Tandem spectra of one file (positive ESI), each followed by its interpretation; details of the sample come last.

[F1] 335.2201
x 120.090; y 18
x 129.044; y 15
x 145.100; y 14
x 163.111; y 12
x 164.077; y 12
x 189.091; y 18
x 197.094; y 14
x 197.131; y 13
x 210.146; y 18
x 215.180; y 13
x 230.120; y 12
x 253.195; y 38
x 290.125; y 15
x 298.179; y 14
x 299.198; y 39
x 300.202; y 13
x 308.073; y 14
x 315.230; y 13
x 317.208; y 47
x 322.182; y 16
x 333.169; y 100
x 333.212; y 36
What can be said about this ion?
C20H31O4+; most likely C20H30O4 as [M+H]+. No structure assigned. Much of the strong signal is not assigned to this ion. RT 213 s.

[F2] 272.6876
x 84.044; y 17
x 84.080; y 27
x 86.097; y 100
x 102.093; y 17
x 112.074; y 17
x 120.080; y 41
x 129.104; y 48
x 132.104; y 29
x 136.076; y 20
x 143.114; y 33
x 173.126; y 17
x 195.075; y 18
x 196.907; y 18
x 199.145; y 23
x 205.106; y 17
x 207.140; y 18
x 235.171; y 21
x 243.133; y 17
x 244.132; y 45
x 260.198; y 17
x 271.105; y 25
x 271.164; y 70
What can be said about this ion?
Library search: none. No formula scored well. RT 129 s.

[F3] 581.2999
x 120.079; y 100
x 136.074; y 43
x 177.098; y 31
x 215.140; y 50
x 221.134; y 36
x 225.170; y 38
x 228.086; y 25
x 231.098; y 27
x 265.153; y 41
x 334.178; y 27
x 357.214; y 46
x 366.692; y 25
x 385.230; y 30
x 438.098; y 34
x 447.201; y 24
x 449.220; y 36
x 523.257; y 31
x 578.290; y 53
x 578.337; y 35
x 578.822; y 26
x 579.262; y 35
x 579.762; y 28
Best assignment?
Tentative composition C28H42N6NaO6+. Another ion of the same compound would help confirm this. (p = 0.68). RT 179 s.
Peaks: 449.220 C25H29N4O4+; 225.170 C11H21N4O+; 221.134 C6H17N6O3+; 215.140 C13H20NaO+; 120.079 C8H10N+

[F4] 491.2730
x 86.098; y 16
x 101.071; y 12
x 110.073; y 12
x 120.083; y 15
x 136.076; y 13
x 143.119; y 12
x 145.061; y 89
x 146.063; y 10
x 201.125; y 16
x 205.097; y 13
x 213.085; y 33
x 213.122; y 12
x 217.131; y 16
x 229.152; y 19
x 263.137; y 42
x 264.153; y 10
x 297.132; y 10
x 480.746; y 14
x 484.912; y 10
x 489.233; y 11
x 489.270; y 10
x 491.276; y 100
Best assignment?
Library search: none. No formula scored well. Small ions: 136.076 C8H10NO+, 101.071 C4H9N2O+. RT 182 s.

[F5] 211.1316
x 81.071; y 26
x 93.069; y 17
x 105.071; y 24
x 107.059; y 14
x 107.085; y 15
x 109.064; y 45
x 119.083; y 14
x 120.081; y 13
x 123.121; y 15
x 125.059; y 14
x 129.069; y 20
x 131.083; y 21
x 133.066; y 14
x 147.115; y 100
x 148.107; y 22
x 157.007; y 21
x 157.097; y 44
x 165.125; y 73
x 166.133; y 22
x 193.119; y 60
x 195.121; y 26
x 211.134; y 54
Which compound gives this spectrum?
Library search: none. No formula scored well. Losses from the precursor: CH2O2 + H2O to 147.115. Small ions: 107.085 C8H11+, 93.069 C7H9+. RT 205 s.

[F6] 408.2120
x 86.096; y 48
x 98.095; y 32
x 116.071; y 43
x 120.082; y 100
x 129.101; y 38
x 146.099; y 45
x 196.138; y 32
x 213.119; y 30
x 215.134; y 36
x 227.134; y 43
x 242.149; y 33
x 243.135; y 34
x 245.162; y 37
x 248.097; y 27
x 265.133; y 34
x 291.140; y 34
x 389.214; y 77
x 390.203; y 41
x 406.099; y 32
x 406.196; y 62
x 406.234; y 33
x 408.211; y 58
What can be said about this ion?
Tentative composition C20H30N3O6+. This scan alone may not settle the call. RT 173 s.

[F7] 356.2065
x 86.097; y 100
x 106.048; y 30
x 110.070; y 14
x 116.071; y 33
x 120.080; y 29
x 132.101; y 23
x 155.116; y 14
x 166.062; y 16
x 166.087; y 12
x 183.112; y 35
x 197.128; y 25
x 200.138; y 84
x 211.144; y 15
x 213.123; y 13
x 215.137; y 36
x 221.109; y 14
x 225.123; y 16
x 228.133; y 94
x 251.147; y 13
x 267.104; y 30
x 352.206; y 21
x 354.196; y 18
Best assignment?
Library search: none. No formula scored well. Small ions: 116.071 C5H10NO2+, 106.048 C3H8NO3+, 86.097 C5H12N+. RT 157 s.

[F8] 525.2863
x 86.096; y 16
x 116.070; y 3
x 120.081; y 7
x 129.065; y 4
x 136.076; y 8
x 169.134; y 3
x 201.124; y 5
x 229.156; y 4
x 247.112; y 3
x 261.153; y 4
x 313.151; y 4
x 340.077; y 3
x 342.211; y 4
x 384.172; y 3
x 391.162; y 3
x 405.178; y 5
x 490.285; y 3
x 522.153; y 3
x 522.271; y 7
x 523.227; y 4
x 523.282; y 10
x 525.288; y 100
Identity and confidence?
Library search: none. No formula scored well. Small ions: 169.134 C9H17N2O+, 120.081 C8H10N+, 116.070 C5H10NO2+, 86.096 C5H12N+. RT 171 s.

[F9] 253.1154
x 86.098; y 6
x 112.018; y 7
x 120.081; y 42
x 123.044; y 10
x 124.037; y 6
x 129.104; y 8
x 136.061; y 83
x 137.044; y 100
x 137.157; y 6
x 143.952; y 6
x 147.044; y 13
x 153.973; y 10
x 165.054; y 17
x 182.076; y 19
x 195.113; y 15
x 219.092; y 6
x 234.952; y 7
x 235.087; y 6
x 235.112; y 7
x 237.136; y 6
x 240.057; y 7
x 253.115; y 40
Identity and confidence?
Tentative composition C12H17N2O4+. This scan alone may not settle the call. (p = 0.77). RT 60 s.
Candidates for C12H16N2O4 [M+H]+, with the chance of each: H-Phe-Ser-OH, NC(Cc1ccccc1)C(=O)NC(CO)C(=O)O 0.10; not listed 0.90
Peaks: 253.115 C12H17N2O4+ precursor; 195.113 C10H15N2O2+ (C2H2O2 lost); 165.054 C9H9O3+ (C3H8N2O lost); 147.044 C9H7O2+; 136.061 C4H10NO4+; 123.044 C7H7O2+; 120.081 C8H10N+

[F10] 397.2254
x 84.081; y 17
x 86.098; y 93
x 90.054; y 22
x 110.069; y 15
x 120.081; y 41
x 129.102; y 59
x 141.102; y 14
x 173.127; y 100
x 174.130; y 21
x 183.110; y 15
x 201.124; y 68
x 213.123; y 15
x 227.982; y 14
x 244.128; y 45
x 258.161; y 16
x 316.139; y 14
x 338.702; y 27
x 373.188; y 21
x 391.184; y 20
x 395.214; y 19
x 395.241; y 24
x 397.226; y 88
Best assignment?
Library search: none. No formula scored well. Small ions: 141.102 C7H13N2O+, 120.081 C8H10N+, 90.054 C3H8NO2+, 84.081 C5H10N+. RT 179 s.

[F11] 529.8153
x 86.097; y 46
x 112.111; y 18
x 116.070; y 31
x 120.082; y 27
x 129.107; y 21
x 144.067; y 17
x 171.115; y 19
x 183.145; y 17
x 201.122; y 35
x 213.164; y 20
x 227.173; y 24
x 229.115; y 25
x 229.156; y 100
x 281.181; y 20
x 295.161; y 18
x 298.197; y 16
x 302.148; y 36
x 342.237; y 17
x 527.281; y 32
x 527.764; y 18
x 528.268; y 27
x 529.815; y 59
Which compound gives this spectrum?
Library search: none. No formula scored well. Small ions: 116.070 C5H10NO2+, 112.111 C7H14N+, 86.097 C5H12N+. RT 201 s.

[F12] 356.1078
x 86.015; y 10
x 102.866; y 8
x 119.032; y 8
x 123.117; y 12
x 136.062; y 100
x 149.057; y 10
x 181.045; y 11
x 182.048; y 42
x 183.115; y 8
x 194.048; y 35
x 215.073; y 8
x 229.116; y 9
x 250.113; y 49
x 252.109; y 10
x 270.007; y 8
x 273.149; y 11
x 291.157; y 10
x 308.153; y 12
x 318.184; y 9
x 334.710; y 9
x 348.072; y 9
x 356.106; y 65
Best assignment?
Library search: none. Tentative formulas, best first: C15H19FN3O4S+, score 0.46. Small ions: 123.117 C9H15+. RT 221 s.

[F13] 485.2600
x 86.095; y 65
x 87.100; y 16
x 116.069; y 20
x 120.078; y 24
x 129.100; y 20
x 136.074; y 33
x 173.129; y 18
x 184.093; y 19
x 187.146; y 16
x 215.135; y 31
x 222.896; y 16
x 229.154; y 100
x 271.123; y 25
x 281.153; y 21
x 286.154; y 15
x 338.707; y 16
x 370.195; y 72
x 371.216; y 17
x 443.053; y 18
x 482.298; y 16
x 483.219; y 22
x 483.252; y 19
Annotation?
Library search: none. No formula scored well. Small ions: 116.069 C5H10NO2+, 86.095 C5H12N+. RT 183 s.

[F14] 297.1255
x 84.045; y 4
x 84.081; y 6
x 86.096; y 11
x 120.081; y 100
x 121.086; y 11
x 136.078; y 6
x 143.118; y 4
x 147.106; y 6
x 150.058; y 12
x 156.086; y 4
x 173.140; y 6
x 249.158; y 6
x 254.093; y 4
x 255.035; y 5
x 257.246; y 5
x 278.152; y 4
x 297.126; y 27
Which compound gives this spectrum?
[M+H]+ of C14H20N2O3S; probably H-Phe-Met-OH, CSCCC(NC(=O)C(N)Cc1ccccc1)C(=O)O or a near isomer. Likely class: Carboxylic acids and derivatives. (p = 0.75). RT 139 s.
Candidates for C14H20N2O3S [M+H]+, with the chance of each: H-Phe-Met-OH, CSCCC(NC(=O)C(N)Cc1ccccc1)C(=O)O 0.75; not listed 0.25
Peaks: 297.126 C14H21N2O3S+ precursor; 249.158 C14H21N2O2+ (OS lost); 150.058 C5H12NO2S+; 143.118 C7H15N2O+; 136.078 C5H14NOS+; 120.081 C8H10N+; 86.096 C5H12N+; 84.081 C5H10N+; 84.045 C4H6NO+

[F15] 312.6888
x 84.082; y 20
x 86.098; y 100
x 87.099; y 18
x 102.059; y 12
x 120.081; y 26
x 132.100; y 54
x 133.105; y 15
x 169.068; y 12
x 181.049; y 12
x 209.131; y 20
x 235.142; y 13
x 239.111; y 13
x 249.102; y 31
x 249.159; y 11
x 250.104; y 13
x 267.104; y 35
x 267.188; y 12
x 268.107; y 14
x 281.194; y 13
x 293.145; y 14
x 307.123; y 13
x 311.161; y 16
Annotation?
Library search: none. No formula scored well. RT 173 s.

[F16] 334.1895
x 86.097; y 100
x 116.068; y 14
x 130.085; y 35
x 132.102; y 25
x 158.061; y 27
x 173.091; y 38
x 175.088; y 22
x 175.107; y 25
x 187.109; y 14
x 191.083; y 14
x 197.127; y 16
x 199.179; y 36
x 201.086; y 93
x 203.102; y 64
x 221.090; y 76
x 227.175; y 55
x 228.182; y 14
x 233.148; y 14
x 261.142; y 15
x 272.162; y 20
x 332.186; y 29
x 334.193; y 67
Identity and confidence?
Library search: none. No formula scored well. Small ions: 86.097 C5H12N+. RT 119 s.

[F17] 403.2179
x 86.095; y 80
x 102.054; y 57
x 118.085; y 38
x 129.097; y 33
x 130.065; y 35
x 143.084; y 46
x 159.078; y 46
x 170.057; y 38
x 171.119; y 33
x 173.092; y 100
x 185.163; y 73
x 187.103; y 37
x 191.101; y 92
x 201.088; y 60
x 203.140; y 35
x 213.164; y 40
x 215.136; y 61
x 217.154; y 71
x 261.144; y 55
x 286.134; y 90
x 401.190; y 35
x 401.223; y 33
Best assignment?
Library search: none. No formula scored well. Small ions: 130.065 C9H8N+, 118.085 C5H12NO2+, 102.054 C4H8NO2+, 86.095 C5H12N+. RT 123 s.

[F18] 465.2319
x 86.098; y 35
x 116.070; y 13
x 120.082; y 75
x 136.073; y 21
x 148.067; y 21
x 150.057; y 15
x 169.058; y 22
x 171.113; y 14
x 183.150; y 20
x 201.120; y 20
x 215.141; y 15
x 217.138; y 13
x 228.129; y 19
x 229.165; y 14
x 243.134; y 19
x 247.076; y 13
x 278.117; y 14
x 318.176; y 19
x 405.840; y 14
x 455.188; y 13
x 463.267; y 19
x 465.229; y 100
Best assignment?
Tentative composition C22H33N4O7+. This spectrum alone may not be enough to confirm it. RT 166 s.

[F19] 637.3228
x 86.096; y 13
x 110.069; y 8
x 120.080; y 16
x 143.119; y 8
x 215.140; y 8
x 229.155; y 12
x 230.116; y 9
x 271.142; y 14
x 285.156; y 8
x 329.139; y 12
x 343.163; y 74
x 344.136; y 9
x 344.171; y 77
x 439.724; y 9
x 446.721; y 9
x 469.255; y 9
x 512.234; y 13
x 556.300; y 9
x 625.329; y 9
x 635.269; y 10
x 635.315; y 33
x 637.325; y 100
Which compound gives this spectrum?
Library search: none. No formula scored well. Small ions: 120.080 C8H10N+, 86.096 C5H12N+. RT 221 s.

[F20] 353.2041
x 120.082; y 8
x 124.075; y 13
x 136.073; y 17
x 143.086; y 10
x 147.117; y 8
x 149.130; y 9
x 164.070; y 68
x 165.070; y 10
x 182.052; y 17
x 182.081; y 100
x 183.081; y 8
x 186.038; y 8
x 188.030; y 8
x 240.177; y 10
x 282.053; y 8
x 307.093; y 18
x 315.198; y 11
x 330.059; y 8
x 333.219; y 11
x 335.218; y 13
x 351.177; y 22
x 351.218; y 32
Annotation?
Tentative composition C18H29N2O5+. This scan alone may not settle the call. (p = 0.68). RT 232 s.
Peaks: 186.038 C7H8NO5+; 182.081 C9H12NO3+; 165.070 C13H9+; 164.070 C9H10NO2+; 147.117 C11H15+; 143.086 C11H11+; 124.075 C7H10NO+

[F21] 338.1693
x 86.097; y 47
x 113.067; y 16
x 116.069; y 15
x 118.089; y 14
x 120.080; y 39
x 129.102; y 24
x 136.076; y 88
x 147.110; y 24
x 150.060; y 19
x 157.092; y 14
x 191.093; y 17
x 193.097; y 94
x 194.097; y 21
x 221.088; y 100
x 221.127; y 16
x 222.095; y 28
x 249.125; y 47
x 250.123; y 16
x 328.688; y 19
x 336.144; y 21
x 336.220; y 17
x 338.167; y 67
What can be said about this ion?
Tentative composition C16H24N3O5+. (p = 0.58). RT 123 s.
Candidates for C16H23N3O5 [M+H]+, with the chance of each: Gly-Tyr-Val, CC(C)C(NC(=O)C(Cc1ccc(O)cc1)NC(=O)CN)C(=O)O 0.20; Tyr-Gly-Val, CC(C)C(NC(=O)CNC(=O)C(N)Cc1ccc(O)cc1)C(=O)O 0.16; not listed 0.64
Peaks: 338.167 C16H24N3O5+ precursor; 221.127 C12H17N2O2+; 193.097 C10H13N2O2+; 136.076 C8H10NO+; 129.102 C6H13N2O+; 120.080 C8H10N+; 116.069 C5H10NO2+; 86.097 C5H12N+

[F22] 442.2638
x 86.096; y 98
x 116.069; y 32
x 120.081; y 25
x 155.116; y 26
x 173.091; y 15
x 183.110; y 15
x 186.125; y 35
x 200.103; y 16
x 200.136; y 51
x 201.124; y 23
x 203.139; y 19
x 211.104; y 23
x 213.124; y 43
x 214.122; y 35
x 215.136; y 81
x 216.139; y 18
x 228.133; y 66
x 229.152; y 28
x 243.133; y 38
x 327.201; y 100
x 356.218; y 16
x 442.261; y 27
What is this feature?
C20H36N5O6+; most likely C20H35N5O6 as [M+H]+. No structure assigned. This scan alone may not settle the call. (p = 0.78). RT 153 s.
Candidates for C20H35N5O6 [M+H]+, with the chance of each: CCC(C)C(NC(=O)C1CCCN1C(=O)C(NC(=O)C(N)CC(N)=O)C(C)C)C(=O)O (in silico) 0.08; CC(C)CC(NC(=O)C1CCCN1C(=O)C(NC(=O)C(N)CC(N)=O)C(C)C)C(=O)O (in silico) 0.05; not listed 0.87
Peaks: 442.261 C20H36N5O6+ precursor; 356.218 C17H30N3O5+ (C3H6N2O lost); 327.201 C15H27N4O4+; 243.133 C11H19N2O4+; 228.133 C10H18N3O3+; 214.122 C14H16NO+; 213.124 C10H17N2O3+; 203.139 C9H19N2O3+; 201.124 C9H17N2O3+; 200.103 C8H14N3O3+; 183.110 C4H15N4O4+; 173.091 C7H13N2O3+; 120.081 C8H10N+; 86.096 C5H12N+

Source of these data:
Organism or sample type: Mus musculus
Acquired on: maXis
Sample: antibiotics: none; health: obese only; time: 6 months; material: feces; genotype: wild type; extract: ethanol-water (9:1); strain: C57Bl/6; method: reverse phase C18, ESI positive, maXis Impact HD; treatment: high-fat diet
Project: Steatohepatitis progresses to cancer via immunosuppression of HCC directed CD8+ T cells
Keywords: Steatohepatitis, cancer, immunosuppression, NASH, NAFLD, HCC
